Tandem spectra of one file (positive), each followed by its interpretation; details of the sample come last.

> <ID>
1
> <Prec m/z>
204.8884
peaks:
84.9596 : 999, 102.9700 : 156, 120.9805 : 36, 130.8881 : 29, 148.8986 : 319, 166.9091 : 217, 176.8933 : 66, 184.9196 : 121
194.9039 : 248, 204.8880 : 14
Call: Likely inorganic or metal-containing ion. Elutes at 0.3 min.

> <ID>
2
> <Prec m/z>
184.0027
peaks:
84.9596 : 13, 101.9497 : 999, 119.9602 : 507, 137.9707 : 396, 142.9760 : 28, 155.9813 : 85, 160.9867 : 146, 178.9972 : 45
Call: Likely inorganic or metal-containing ion. Elutes at 0.3 min.

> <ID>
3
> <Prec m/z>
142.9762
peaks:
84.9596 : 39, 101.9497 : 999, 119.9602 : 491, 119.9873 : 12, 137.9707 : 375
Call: Likely inorganic or metal-containing ion. Elutes at 0.3 min.

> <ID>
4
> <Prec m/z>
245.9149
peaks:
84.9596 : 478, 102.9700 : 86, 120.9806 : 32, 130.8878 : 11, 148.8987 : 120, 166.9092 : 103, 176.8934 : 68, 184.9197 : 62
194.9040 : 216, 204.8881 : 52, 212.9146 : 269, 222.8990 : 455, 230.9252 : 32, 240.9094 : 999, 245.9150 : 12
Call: Likely inorganic or metal-containing ion. Elutes at 0.3 min.

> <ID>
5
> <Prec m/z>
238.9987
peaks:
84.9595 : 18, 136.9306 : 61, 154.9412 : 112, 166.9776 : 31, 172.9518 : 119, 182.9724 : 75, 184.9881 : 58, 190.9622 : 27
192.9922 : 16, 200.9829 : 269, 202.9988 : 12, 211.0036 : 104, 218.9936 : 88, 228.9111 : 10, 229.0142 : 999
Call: Likely metal adduct ion. Elutes at 0.4 min.

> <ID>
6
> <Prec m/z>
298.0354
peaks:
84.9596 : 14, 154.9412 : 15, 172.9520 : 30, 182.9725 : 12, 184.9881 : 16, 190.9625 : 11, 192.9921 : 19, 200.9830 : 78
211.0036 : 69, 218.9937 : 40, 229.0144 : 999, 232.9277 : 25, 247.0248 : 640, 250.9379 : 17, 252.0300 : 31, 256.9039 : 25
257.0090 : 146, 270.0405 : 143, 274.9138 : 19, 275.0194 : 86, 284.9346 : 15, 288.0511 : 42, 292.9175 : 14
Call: Likely metal adduct ion. Elutes at 0.4 min.

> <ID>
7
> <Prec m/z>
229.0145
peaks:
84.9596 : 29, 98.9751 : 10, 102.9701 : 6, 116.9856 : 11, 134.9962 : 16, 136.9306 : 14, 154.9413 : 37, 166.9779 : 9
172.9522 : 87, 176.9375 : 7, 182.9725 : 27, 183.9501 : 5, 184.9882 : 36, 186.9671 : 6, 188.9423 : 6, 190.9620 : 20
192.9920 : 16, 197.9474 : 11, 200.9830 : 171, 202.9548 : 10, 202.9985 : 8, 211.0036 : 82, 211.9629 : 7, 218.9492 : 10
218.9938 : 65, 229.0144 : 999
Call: Likely inorganic or metal-containing ion. Elutes at 0.4 min.

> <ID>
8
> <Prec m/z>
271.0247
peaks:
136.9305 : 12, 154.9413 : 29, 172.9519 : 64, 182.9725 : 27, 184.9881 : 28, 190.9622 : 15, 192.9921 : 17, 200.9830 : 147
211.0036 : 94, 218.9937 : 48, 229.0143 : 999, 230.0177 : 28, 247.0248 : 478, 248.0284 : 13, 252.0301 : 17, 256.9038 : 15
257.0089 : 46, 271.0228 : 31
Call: Tentative formulas, best first: C9H12NaO6S+ (score 0.10, explains 86%). Neutral losses: C2H2O to 229.0143. Elutes at 0.4 min.

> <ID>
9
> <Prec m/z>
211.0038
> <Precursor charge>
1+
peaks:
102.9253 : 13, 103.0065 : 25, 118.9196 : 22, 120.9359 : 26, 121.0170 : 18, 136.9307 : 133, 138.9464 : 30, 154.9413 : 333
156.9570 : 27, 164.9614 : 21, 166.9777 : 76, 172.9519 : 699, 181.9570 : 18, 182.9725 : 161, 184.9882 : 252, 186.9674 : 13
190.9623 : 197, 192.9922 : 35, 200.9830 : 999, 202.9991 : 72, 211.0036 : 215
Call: Likely inorganic or metal-containing ion. Elutes at 0.4 min.

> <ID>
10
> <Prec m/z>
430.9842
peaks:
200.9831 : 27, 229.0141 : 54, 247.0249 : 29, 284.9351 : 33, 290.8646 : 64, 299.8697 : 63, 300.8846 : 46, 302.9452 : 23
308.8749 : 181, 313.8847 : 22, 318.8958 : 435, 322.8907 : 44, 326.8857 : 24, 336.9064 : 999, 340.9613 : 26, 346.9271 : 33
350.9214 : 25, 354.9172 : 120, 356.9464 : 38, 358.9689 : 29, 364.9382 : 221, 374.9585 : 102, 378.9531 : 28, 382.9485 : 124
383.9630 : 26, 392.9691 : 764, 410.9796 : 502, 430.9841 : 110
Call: Likely inorganic or metal-containing ion. Elutes at 0.4 min.

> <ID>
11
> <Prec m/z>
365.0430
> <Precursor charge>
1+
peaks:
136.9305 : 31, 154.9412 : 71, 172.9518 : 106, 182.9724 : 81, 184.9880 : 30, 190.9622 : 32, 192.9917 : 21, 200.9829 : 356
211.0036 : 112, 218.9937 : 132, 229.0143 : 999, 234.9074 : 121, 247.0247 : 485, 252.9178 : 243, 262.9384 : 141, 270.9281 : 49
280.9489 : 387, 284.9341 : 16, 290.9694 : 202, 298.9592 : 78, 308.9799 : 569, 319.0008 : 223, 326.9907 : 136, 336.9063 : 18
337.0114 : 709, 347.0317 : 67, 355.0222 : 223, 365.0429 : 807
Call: Neutral losses: C2H4 to 337.0114, C2H6O to 319.0008, C4H8 to 308.9799. Elutes at 0.4 min.

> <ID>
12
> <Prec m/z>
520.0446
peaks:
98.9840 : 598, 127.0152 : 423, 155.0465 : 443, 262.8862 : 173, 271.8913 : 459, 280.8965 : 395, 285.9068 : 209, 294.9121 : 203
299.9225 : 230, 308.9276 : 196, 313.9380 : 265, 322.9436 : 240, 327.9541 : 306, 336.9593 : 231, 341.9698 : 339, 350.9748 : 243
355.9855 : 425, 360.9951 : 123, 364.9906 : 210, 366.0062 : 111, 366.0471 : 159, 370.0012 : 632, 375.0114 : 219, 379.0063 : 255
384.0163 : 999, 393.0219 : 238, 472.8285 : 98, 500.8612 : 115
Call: Likely inorganic or metal-containing ion. Elutes at 0.4 min.

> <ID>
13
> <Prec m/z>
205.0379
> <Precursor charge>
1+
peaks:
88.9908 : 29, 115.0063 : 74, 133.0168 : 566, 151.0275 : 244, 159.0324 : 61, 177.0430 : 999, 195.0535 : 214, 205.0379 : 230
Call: Probably not a sample metabolite as such: calcium adduct ion, CaC6H13O5+. Elutes at 0.5 min.

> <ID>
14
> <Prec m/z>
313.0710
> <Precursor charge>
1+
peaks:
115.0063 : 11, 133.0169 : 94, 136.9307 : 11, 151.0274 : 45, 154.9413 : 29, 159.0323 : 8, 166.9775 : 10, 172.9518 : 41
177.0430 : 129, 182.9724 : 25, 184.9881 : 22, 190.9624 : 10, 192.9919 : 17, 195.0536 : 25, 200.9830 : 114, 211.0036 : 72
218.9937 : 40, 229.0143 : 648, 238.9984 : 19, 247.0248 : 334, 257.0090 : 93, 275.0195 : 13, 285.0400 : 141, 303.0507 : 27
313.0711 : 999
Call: Likely metal adduct ion. Elutes at 0.5 min.

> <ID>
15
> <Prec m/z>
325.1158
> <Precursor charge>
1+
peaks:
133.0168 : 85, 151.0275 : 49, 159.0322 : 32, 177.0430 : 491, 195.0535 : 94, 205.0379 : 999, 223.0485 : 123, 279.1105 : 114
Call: Likely metal adduct ion. Elutes at 0.5 min.

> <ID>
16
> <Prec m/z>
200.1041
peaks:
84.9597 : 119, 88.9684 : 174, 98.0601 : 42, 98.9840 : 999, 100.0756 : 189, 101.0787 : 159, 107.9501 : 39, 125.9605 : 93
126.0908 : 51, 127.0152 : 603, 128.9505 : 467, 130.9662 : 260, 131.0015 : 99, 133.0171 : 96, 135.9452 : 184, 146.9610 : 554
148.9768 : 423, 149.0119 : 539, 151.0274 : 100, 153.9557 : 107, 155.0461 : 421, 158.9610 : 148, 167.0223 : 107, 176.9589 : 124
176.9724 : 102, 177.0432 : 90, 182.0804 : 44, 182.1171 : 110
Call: Tentative composition C6H19NO4P+. A better scan would help confirm this. Some main peaks are unassigned, so the spectrum may be mixed. Elutes at 0.6 min.

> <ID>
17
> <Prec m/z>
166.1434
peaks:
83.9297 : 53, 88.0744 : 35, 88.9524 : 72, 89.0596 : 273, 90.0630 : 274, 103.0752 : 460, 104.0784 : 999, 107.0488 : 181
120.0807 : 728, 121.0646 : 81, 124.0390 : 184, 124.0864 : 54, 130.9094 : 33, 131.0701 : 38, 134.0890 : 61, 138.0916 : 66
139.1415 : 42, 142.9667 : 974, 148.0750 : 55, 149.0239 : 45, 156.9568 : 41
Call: Tentative composition C7H20NO3+. Some main peaks are unassigned, so the spectrum may be mixed. Elutes at 0.7 min.

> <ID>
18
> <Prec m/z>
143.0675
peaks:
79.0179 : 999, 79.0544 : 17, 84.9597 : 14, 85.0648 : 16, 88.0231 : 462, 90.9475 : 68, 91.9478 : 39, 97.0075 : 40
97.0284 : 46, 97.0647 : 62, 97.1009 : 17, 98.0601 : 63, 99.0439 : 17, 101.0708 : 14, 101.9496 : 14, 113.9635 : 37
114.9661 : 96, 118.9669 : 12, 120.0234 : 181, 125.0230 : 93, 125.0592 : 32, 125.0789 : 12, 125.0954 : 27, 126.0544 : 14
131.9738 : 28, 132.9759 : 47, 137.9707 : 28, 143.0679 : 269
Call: The ion is C5H12NaO3+. Another ion of the same compound would help confirm this. Some main peaks are unassigned, so the spectrum may be mixed. Elutes at 0.7 min.

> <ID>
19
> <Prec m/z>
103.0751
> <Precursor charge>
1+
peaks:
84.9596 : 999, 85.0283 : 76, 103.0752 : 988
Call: Tentative composition C5H11O2+. Possibly formed in the source. Elutes at 0.9 min.

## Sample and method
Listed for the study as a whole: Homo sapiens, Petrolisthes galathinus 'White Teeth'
Acquired on: Q Exactive
Method: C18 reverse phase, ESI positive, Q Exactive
Extract: methanol-water (1:1)
Title: phase2 1000 teeth
